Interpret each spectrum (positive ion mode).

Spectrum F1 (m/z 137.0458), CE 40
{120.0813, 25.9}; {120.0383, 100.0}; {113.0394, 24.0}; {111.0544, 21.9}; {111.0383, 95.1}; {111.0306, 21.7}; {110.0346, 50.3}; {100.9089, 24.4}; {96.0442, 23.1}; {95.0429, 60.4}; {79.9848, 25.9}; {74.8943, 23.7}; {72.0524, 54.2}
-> Likely formula C5H4N4O ([M+H]+, ion C5H5N4O+). Some main peaks are unassigned, so the spectrum may be mixed. Observed at 295 s.

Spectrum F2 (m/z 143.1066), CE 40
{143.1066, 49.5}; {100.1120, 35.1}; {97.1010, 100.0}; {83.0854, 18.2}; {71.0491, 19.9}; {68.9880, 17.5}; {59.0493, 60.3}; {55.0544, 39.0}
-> Likely formula C8H14O2 ([M+H]+, ion C8H15O2+). Observed at 296 s.
Peaks: m/z 143.1066 C8H15O2+ precursor; m/z 97.1010 C7H13+ loss of CH2O2; m/z 83.0854 C6H11+ loss of C2H4O2; m/z 71.0491 C4H7O+ loss of C4H8O; m/z 59.0493 C3H7O+ loss of C5H8O; m/z 55.0544 C4H7+ loss of C4H8O2

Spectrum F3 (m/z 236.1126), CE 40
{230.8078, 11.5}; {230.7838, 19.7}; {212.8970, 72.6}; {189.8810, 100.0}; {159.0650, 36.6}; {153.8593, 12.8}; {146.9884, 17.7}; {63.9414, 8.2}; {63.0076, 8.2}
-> Composition C9H18NO6+; not identified further. Some main peaks are unassigned, so the spectrum may be mixed. Observed at 296 s.

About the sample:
Instrument: Thermo Q Exactive HF-X Orbitrap
Run type: pooled QC
Method: data-dependent MS/MS, positive mode
This injection: chromatography: HILIC; SeQuant ZIC- pHILIC (150 x 2.1mm,5um); material: Brain
Project: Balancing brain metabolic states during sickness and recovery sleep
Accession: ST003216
